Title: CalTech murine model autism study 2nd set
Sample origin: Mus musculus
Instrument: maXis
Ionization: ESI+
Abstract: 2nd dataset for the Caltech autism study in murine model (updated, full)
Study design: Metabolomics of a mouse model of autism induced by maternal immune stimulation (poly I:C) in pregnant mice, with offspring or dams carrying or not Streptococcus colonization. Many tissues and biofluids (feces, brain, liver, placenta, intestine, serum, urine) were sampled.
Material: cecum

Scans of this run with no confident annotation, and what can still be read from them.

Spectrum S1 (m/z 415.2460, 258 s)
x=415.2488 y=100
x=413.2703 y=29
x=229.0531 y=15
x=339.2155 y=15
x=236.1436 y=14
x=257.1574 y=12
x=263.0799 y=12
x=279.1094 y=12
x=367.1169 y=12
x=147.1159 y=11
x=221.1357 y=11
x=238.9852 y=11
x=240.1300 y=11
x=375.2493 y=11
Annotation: Ion formula probably C23H36NaO5+. This ion alone may not settle the call. Much of the strong signal is not assigned to this ion.

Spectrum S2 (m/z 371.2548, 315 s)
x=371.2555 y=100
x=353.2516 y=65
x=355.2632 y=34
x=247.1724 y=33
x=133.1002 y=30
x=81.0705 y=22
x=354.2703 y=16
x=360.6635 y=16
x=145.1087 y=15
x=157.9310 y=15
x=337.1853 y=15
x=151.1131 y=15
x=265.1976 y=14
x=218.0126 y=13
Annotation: Fragments with one fitting formula: 151.1131 C10H15O+, 81.0705 C6H9+.

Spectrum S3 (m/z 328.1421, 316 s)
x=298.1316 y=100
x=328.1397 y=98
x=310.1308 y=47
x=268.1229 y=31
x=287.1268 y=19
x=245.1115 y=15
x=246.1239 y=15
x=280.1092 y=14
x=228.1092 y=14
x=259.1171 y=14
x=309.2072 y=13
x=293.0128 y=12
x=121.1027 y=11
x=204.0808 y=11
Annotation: Precursor loses H2O to 310.1308, CH2O to 298.1316.
